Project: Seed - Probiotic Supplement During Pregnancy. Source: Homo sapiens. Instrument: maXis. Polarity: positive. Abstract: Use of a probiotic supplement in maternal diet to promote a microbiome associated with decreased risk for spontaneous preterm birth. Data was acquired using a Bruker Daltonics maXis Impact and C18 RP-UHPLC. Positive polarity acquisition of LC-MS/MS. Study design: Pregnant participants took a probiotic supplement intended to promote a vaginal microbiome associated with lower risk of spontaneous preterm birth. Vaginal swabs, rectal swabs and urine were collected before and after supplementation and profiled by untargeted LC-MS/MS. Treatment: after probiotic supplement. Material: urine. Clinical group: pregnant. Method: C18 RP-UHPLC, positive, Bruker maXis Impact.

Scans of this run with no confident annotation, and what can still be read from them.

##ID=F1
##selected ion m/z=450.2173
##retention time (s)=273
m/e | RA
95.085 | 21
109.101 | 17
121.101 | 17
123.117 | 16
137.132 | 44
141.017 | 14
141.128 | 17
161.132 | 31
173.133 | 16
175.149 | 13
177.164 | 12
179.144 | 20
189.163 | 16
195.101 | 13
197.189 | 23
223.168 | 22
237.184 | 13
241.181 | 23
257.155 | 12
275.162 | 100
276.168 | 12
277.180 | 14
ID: Low-mass fragments fit 173.133 C13H17+, 141.128 C9H17O+, 137.132 C10H17+, 123.117 C9H15+, 121.101 C9H13+, 109.101 C8H13+, 95.085 C7H11+. No confident formula. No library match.

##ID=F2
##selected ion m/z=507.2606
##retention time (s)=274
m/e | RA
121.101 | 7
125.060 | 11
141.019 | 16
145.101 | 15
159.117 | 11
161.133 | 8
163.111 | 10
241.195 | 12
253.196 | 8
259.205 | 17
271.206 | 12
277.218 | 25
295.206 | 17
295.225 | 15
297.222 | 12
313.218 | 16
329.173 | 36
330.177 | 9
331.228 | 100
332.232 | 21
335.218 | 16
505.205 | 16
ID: Best ion formula, uncertain: C27H39O9+.
Peak assignments: m/z 121.101 C9H13+; m/z 125.060 C7H9O2+; m/z 141.019 C6H5O4+; m/z 145.101 C11H13+; m/z 159.117 C12H15+; m/z 161.133 C12H17+; m/z 163.111 C11H15O+; m/z 241.195 C18H25+; m/z 253.196 C19H25+; m/z 259.205 C18H27O+; m/z 271.206 C19H27O+; m/z 295.206 C21H27O+; m/z 297.222 C21H29O+; m/z 331.228 C21H31O3+ (C6H8O6 lost)

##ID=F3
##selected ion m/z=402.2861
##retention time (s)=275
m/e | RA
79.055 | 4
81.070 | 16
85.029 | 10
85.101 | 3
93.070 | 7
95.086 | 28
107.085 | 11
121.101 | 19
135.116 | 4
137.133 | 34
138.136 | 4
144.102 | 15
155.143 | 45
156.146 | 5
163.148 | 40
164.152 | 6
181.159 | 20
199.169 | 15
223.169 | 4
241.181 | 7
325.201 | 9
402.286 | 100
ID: Likely formula C21H39NO6 ([M+H]+, ion C21H40NO6+).
Peak assignments: m/z 79.055 C6H7+; m/z 81.070 C6H9+; m/z 85.029 C4H5O2+; m/z 85.101 C6H13+; m/z 93.070 C7H9+; m/z 95.086 C7H11+; m/z 107.085 C8H11+; m/z 121.101 C9H13+; m/z 135.116 C10H15+; m/z 137.133 C10H17+; m/z 144.102 C7H14NO2+; m/z 155.143 C10H19O+; m/z 163.148 C12H19+; m/z 181.159 C12H21O+; m/z 199.169 C12H23O2+; m/z 223.169 C14H23O2+ (C7H17NO4 lost); m/z 241.181 C14H25O3+ (C7H15NO3 lost); m/z 325.201 C18H29O5+ (C3H11NO lost); m/z 402.286 C21H40NO6+ precursor

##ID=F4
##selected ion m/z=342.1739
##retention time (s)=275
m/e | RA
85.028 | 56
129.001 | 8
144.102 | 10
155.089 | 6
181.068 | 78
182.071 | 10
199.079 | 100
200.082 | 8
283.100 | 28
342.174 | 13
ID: Neutral losses: C3H9N to 283.100. Ranked ion formulas (unconfirmed): C17H28NO4S+, score 0.79. The first would be C17H27NO4S as [M+H]+. If C17H28NO4S+: main product ions: 283.100 C14H19O4S+, 199.079 C10H15O2S+, 181.068 C10H13OS+, 155.089 C9H15S+, 144.102 C7H14NO2+, 129.001 C5H5O2S+, 85.028 C4H5O2+. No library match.

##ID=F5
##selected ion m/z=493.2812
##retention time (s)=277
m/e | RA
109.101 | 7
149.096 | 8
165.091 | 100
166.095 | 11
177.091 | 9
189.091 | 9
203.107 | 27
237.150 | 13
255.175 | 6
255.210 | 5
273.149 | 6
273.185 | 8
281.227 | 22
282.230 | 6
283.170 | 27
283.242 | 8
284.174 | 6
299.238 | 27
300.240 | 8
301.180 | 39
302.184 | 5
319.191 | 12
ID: Best ion formula, uncertain: C27H41O8+. This scan alone may not settle the call.
Peak assignments: m/z 109.101 C8H13+; m/z 149.096 C10H13O+; m/z 165.091 C10H13O2+; m/z 177.091 C11H13O2+; m/z 189.091 C12H13O2+; m/z 203.107 C13H15O2+; m/z 255.175 C18H23O+; m/z 255.210 C19H27+; m/z 273.149 C17H21O3+; m/z 273.185 C18H25O2+; m/z 281.227 C21H29+; m/z 283.170 C19H23O2+; m/z 283.242 C21H31+; m/z 299.238 C21H31O+ (C6H10O7 lost); m/z 301.180 C19H25O3+ (C8H16O5 lost); m/z 319.191 C19H27O4+ (C8H14O4 lost)

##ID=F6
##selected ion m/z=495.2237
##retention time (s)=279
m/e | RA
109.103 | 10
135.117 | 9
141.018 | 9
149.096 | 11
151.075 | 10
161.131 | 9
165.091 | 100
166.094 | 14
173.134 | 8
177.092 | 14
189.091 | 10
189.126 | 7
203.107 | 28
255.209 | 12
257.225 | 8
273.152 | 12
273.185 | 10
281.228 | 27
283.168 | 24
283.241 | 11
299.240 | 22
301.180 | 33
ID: Best ion formula, uncertain: C25H35O10+. This scan alone may not settle the call.
Peak assignments: m/z 135.117 C10H15+; m/z 141.018 C6H5O4+; m/z 149.096 C10H13O+; m/z 151.075 C9H11O2+; m/z 165.091 C10H13O2+; m/z 177.092 C11H13O2+; m/z 189.091 C12H13O2+; m/z 203.107 C13H15O2+; m/z 273.185 C18H25O2+; m/z 283.241 C21H31+; m/z 301.180 C19H25O3+ (C6H10O7 lost)

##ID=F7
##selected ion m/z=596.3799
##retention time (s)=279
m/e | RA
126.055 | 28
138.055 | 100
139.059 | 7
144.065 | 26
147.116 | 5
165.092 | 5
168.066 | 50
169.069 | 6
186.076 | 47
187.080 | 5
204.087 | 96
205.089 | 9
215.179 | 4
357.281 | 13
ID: Tentatively CC(=O)NC1C(OC2CC3C4CCC(C(C)CCC(=O)O)C4(C)CCC3C3(C)CCC(O)CC23)OC(CO)C(O)C1O or a related isomer (C32H53NO9, [M+H]+).
Possible structures for C32H53NO9 [M+H]+ (probability): CC(=O)NC1C(OC2CC3C4CCC(C(C)CCC(=O)O)C4(C)CCC3C3(C)CCC(O)CC23)OC(CO)C(O)C1O: 11%; CC(=O)NC1C(OC2CCC3(C)C(C2)CC(O)C2C3CCC3(C)C(C(C)CCC(=O)O)CCC23)OC(CO)C(O)C1O: 8%; CC(=O)NC1C(OC2CC3CC(O)CCC3(C)C3CCC4(C)C(C(C)CCC(=O)O)CCC4C23)OC(CO)C(O)C1O: 5%; CC(=O)NC1C(OC2CCC3(C)C(CCC4C3CC(O)C3(C)C(C(C)CCC(=O)O)CCC43)C2)OC(CO)C(O)C1O: 5%; CC(=O)NC1C(OC2CCC3(C)C(C2)C(O)CC2C4CCC(C(C)CCC(=O)O)C4(C)CCC23)OC(CO)C(O)C1O: 4%; other: 67%
Peak assignments: m/z 126.055 C6H8NO2+; m/z 138.055 C7H8NO2+; m/z 144.065 C6H10NO3+; m/z 147.116 C11H15+; m/z 165.092 C10H13O2+; m/z 168.066 C8H10NO3+; m/z 186.076 C8H12NO4+; m/z 204.087 C8H14NO5+; m/z 215.179 C16H23+

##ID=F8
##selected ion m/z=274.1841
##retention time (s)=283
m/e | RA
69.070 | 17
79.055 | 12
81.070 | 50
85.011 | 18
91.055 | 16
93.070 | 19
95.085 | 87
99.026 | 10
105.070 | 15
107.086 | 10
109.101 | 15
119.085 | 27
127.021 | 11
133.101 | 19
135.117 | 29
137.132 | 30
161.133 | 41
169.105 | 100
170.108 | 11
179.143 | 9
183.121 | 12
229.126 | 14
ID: Best ion formula, uncertain: C14H28NO2S+.
Peak assignments: m/z 69.070 C5H9+; m/z 79.055 C6H7+ (C8H21NO2S lost); m/z 81.070 C6H9+ (C8H19NO2S lost); m/z 85.011 C4H5S+ (C10H23NO2 lost); m/z 91.055 C7H7+ (C7H21NO2S lost); m/z 93.070 C7H9+ (C7H19NO2S lost); m/z 95.085 C7H11+ (C7H17NO2S lost); m/z 99.026 C5H7S+ (C9H21NO2 lost); m/z 105.070 C8H9+ (C6H19NO2S lost); m/z 107.086 C8H11+ (C6H17NO2S lost); m/z 109.101 C8H13+ (C6H15NO2S lost); m/z 119.085 C9H11+ (C5H17NO2S lost); m/z 127.021 C6H7OS+ (C8H21NO lost); m/z 133.101 C10H13+ (C4H15NO2S lost); m/z 135.117 C10H15+ (C4H13NO2S lost); m/z 137.132 C10H17+ (C4H11NO2S lost); m/z 161.133 C12H17+ (C2H11NO2S lost); m/z 169.105 C10H17S+ (C4H11NO2 lost); m/z 179.143 C12H19O+ (C2H9NOS lost); m/z 183.121 C11H19S+ (C3H9NO2 lost); m/z 229.126 C12H21O2S+ (C2H7N lost)

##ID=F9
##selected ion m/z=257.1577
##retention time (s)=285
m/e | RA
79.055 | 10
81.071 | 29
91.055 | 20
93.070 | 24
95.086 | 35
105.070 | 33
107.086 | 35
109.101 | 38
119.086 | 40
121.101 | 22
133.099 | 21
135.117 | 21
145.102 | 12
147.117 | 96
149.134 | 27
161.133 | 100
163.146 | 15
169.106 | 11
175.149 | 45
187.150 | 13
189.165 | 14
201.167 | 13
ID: Best ion formula, uncertain: C14H25O2S+. Another ion of the same compound would help confirm this.
Peak assignments: m/z 79.055 C6H7+ (C8H18O2S lost); m/z 81.071 C6H9+ (C8H16O2S lost); m/z 91.055 C7H7+ (C7H18O2S lost); m/z 93.070 C7H9+ (C7H16O2S lost); m/z 95.086 C7H11+ (C7H14O2S lost); m/z 105.070 C8H9+ (C6H16O2S lost); m/z 107.086 C8H11+ (C6H14O2S lost); m/z 109.101 C8H13+ (C6H12O2S lost); m/z 119.086 C9H11+ (C5H14O2S lost); m/z 121.101 C9H13+ (C5H12O2S lost); m/z 135.117 C10H15+ (C4H10O2S lost); m/z 145.102 C11H13+ (C3H12O2S lost); m/z 147.117 C11H15+ (C3H10O2S lost); m/z 161.133 C12H17+ (C2H8O2S lost); m/z 201.167 C12H25S+ (C2O2 lost)

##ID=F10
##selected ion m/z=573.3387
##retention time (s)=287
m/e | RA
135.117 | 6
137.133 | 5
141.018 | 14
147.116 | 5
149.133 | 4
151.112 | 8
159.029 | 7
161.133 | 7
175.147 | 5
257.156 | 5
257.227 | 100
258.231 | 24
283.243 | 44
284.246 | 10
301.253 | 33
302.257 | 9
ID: Low-mass fragments fit 161.133 C12H17+, 151.112 C10H15O+, 141.018 C6H5O4+, 137.133 C10H17+, 135.117 C10H15+. Ranked ion formulas (unconfirmed): C28H49N2O10+, score 0.36. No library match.

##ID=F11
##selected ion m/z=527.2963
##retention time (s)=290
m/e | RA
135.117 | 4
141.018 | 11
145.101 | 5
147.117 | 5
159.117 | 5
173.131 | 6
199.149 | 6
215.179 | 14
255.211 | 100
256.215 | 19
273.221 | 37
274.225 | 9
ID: Low-mass fragments fit 147.117 C11H15+. Ranked ion formulas (unconfirmed): C26H43N2O9+, score 0.41. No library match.

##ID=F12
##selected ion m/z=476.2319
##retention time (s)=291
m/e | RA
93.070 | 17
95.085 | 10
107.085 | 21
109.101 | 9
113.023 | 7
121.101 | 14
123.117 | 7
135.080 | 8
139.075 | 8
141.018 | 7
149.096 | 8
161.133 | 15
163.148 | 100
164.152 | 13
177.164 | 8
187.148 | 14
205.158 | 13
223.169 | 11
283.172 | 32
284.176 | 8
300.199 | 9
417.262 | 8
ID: Low-mass fragments fit 163.148 C12H19+, 161.133 C12H17+, 149.096 C10H13O+, 141.018 C6H5O4+, 123.117 C9H15+, 121.101 C9H13+, 113.023 C5H5O3+, 109.101 C8H13+, 107.085 C8H11+, 95.085 C7H11+, 93.070 C7H9+. Ranked ion formulas (unconfirmed): C22H38NO8S+, score 0.47. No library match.

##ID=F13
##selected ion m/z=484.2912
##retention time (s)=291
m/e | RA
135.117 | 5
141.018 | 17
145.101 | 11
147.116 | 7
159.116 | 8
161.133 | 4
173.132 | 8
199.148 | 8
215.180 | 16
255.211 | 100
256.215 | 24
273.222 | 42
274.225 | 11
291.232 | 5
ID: Likely Androsterone glucuronide, CC12CCC3C(CCC4CC(OC5OC(C(=O)O)C(O)C(O)C5O)CCC43C)C1CCC2=O or a close isomer (C25H38O8, [M+NH4]+).
Possible structures for C25H38O8 [M+NH4]+ (probability): Androsterone glucuronide, CC12CCC3C(CCC4CC(OC5OC(C(=O)O)C(O)C(O)C5O)CCC43C)C1CCC2=O: 74%; 5alpha-dihydrotestosterone 17-O-(beta-glucuronate), CC12CCC(=O)CC1CCC1C2CCC2(C)C(OC3OC(C(=O)O)C(O)C(O)C3O)CCC12: 5%; other: 21%
Peak assignments: m/z 135.117 C10H15+; m/z 141.018 C6H5O4+; m/z 145.101 C11H13+; m/z 147.116 C11H15+; m/z 159.116 C12H15+; m/z 161.133 C12H17+; m/z 173.132 C13H17+; m/z 199.148 C15H19+; m/z 215.180 C16H23+; m/z 255.211 C19H27+; m/z 273.222 C19H29O+; m/z 291.232 C19H31O2+ (C6H11NO6 lost)

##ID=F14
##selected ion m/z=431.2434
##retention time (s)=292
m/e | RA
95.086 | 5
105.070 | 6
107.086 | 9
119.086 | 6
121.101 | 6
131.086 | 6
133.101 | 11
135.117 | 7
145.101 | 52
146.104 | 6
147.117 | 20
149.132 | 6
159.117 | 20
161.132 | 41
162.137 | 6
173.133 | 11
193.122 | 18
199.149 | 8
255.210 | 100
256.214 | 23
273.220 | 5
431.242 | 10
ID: Likely Androsterone glucuronide, CC12CCC3C(CCC4CC(OC5OC(C(=O)O)C(O)C(O)C5O)CCC43C)C1CCC2=O or a close isomer (C25H38O8, [M+H-2H2O]+).
Possible structures for C25H38O8 [M+H-2H2O]+ (probability): Androsterone glucuronide, CC12CCC3C(CCC4CC(OC5OC(C(=O)O)C(O)C(O)C5O)CCC43C)C1CCC2=O: 81%; 5alpha-dihydrotestosterone 17-O-(beta-glucuronate), CC12CCC(=O)CC1CCC1C2CCC2(C)C(OC3OC(C(=O)O)C(O)C(O)C3O)CCC12: 6%; other: 13%
Peak assignments: m/z 95.086 C7H11+; m/z 105.070 C8H9+; m/z 107.086 C8H11+; m/z 119.086 C9H11+; m/z 121.101 C9H13+; m/z 131.086 C10H11+; m/z 133.101 C10H13+; m/z 135.117 C10H15+; m/z 145.101 C11H13+; m/z 147.117 C11H15+; m/z 149.132 C11H17+; m/z 159.117 C12H15+; m/z 161.132 C12H17+; m/z 173.133 C13H17+; m/z 193.122 C12H17O2+; m/z 199.149 C15H19+; m/z 255.210 C19H27+ (C6H8O6 lost); m/z 273.220 C19H29O+ (C6H6O5 lost); m/z 431.242 C25H35O6+ precursor

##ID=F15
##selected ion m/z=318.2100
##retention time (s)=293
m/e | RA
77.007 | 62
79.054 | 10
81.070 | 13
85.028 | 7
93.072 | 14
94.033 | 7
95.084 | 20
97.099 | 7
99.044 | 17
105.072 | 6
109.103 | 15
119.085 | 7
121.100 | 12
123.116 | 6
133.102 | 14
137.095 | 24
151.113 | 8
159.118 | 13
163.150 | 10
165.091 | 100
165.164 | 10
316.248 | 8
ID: Best ion formula, uncertain: C16H32NO3S+.
Peak assignments: m/z 77.007 C2H5OS+; m/z 79.054 C6H7+; m/z 81.070 C6H9+; m/z 85.028 C4H5O2+; m/z 94.033 C2H8NOS+; m/z 99.044 C5H7O2+; m/z 105.072 C5H13S+; m/z 119.085 C9H11+ (C7H21NO3S lost); m/z 123.116 C9H15+ (C7H17NO3S lost); m/z 133.102 C10H13+ (C6H19NO3S lost); m/z 159.118 C12H15+ (C4H17NO3S lost); m/z 165.091 C10H13O2+ (C6H19NOS lost); m/z 165.164 C12H21+ (C4H11NO3S lost)

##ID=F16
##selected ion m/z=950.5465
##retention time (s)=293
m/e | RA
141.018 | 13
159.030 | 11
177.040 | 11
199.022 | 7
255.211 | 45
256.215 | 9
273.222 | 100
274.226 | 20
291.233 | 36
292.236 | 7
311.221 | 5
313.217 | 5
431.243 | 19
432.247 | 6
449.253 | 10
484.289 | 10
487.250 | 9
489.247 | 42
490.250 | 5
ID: Likely Androsterone glucuronide, CC12CCC3C(CCC4CC(OC5OC(C(=O)O)C(O)C(O)C5O)CCC43C)C1CCC2=O or a close isomer (C25H38O8, [2M+NH4]+). Another ion of the same compound would help confirm this.
Peak assignments: m/z 141.018 C6H5O4+; m/z 159.030 C6H7O5+; m/z 177.040 C6H9O6+; m/z 255.211 C19H27+; m/z 273.222 C19H29O+; m/z 291.233 C19H31O2+; m/z 311.221 C18H31O4+; m/z 313.217 C21H29O2+; m/z 431.243 C25H35O6+; m/z 449.253 C25H37O7+; m/z 487.250 C31H35O5+; m/z 489.247 C27H37O8+

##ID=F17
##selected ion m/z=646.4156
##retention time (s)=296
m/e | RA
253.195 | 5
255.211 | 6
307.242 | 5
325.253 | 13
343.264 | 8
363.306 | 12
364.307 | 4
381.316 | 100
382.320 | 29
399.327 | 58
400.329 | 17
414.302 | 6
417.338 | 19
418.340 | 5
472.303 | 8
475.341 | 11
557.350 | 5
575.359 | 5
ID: Likely formula C33H56O11 ([M+NH4]+, ion C33H60NO11+).

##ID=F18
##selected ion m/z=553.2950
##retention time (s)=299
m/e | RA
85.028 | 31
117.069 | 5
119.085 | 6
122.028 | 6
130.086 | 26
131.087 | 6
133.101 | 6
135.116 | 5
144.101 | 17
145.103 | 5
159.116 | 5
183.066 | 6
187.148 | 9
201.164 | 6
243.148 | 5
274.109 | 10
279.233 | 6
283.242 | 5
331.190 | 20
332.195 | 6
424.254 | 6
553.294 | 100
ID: Neutral losses: C5H7NO3 to 424.254. Low-mass fragments fit 159.116 C12H15+, 133.101 C10H13+, 119.085 C9H11+, 117.069 C9H9+, 85.028 C4H5O2+. No confident formula. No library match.

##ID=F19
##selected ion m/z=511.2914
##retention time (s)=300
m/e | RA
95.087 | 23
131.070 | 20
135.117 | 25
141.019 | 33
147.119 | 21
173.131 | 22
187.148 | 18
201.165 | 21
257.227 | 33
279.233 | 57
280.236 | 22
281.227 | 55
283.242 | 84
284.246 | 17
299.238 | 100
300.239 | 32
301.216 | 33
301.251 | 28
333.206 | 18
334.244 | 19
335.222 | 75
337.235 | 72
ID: Likely formula C27H42O9 ([M+H]+, ion C27H43O9+).
Possible structures for C27H42O9 [M+H]+ (probability): 17alpha-hydroxypregnanolone glucuronide, CC(=O)C1(O)CCC2C3CCC4CC(OC5OC(C(=O)O)C(O)C(O)C5O)CCC4(C)C3CCC21C: 38%; CC12CCC(O)CC1CCC1C2CCC2(C)C(C(=O)COC3OC(C(=O)O)C(O)C(O)C3O)CCC12: 6%; other: 56%
Peak assignments: m/z 131.070 C6H11O3+; m/z 135.117 C10H15+; m/z 141.019 C6H5O4+; m/z 187.148 C14H19+; m/z 257.227 C19H29+; m/z 279.233 C18H31O2+; m/z 281.227 C21H29+; m/z 283.242 C21H31+; m/z 299.238 C21H31O+; m/z 301.216 C20H29O2+; m/z 301.251 C21H33O+; m/z 333.206 C20H29O4+ (C7H14O5 lost); m/z 335.222 C20H31O4+ (C7H12O5 lost)

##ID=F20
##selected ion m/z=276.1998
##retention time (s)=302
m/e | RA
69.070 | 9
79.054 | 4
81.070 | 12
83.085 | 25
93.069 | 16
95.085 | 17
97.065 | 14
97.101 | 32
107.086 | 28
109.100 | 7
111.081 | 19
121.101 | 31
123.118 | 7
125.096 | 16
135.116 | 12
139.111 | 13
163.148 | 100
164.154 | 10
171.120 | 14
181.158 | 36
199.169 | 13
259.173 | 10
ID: Neutral losses: NH3 to 259.173. Ranked ion formulas (unconfirmed): C14H30NO2S+, score 0.78. The first would be C14H29NO2S as [M+H]+. If C14H30NO2S+: fragment formulas: 259.173 C14H27O2S+, 199.169 C12H23O2+, 181.158 C12H21O+, 171.120 C10H19S+, 163.148 C12H19+, 139.111 C9H15O+, 135.116 C10H15+, 125.096 C8H13O+, 121.101 C9H13+, 111.081 C7H11O+, 109.100 C8H13+, 107.086 C8H11+, 97.101 C7H13+, 97.065 C6H9O+, 95.085 C7H11+, 93.069 C7H9+, 83.085 C6H11+, 81.070 C6H9+, 79.054 C6H7+, 69.070 C5H9+. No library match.

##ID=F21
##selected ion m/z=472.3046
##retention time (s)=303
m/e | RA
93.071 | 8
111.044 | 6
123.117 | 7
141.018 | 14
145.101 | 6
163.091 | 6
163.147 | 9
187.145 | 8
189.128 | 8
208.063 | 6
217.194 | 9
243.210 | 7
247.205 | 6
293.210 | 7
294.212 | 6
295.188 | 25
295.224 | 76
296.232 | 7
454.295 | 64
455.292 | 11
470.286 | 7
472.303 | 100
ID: Best ion formula, uncertain: C26H43NNaO5+.
Peak assignments: m/z 93.071 C7H9+; m/z 111.044 C6H7O2+; m/z 123.117 C9H15+; m/z 141.018 C6H5O4+; m/z 145.101 C11H13+; m/z 163.147 C12H19+; m/z 189.128 C13H17O+; m/z 217.194 C16H25+; m/z 243.210 C18H27+; m/z 247.205 C17H27O+; m/z 293.210 C16H30NaO3+ (C10H13NO2 lost); m/z 295.188 C15H28NaO4+ (C11H15NO lost); m/z 295.224 C16H32NaO3+ (C10H11NO2 lost); m/z 454.295 C26H41NNaO4+ (H2O lost); m/z 472.303 C26H43NNaO5+ precursor

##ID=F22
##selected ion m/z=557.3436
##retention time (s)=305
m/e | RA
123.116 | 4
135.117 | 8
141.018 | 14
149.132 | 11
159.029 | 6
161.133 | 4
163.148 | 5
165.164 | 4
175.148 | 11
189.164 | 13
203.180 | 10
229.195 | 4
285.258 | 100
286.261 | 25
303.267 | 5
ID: Likely formula C28H45NO9 ([M+NH4]+, ion C28H49N2O9+).
Possible structures for C28H45NO9 [M+NH4]+ (probability): CC(OC1OC(C(=O)O)C(O)C(O)C1O)C1CCC2C3CCC4CC(OC(N)=O)CCC4(C)C3CCC12C (in silico): 7%; CC(OC(N)=O)C1CCC2C3CCC4CC(OC5OC(C(=O)O)C(O)C(O)C5O)CCC4(C)C3CCC12C (in silico): 3%; other: 90%
Peak assignments: m/z 123.116 C9H15+; m/z 135.117 C10H15+; m/z 141.018 C6H5O4+; m/z 149.132 C11H17+; m/z 159.029 C6H7O5+; m/z 161.133 C12H17+; m/z 163.148 C12H19+; m/z 165.164 C12H21+; m/z 175.148 C13H19+; m/z 189.164 C14H21+; m/z 203.180 C15H23+; m/z 229.195 C17H25+; m/z 285.258 C21H33+; m/z 303.267 C21H35O+
